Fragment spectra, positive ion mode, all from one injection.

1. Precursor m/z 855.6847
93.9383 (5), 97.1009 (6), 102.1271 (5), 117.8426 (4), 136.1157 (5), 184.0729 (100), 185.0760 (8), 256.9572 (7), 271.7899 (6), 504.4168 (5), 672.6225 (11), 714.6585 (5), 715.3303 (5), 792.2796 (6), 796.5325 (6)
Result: Fragments with one fitting formula: 102.1271 C6H16N+, 97.1009 C7H13+. No formula scored well. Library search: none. RT 4055 s.

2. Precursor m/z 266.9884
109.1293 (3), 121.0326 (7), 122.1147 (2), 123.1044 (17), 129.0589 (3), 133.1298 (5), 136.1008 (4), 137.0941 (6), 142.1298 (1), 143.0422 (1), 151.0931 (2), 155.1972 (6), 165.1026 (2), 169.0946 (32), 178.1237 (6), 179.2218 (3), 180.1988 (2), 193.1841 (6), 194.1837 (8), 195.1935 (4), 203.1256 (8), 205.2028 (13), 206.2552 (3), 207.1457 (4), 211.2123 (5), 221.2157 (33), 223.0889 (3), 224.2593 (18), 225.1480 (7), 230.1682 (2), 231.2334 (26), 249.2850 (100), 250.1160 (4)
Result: Reads as inorganic or metal-containing ion. This scan alone may not settle the call. Confidence 0.78. RT 4063 s.

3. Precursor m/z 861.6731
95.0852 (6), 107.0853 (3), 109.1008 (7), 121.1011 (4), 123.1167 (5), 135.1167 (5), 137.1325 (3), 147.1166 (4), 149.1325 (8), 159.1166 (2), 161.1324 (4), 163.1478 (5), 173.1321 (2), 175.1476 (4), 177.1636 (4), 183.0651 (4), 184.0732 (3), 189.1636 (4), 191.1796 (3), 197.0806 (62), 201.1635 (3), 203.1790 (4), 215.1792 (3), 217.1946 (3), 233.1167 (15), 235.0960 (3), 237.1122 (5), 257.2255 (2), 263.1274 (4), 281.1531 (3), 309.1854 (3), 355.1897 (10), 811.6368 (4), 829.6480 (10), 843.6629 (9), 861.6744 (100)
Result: Mass differences fit H2O to 843.6629, CH4O to 829.6480. Fragments with one fitting formula: 163.1478 C12H19+, 161.1324 C12H17+, 149.1325 C11H17+, 147.1166 C11H15+, 137.1325 C10H17+, 135.1167 C10H15+, 123.1167 C9H15+, 121.1011 C9H13+, 109.1008 C8H13+, 107.0853 C8H11+, 95.0852 C7H11+. No formula scored well. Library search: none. RT 4058 s.

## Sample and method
Organism: Papio anubis
Mass spectrometer: LTQ Orbitrap Velos (Thermo Scientific)
Material: fetal cardiac tissue
Data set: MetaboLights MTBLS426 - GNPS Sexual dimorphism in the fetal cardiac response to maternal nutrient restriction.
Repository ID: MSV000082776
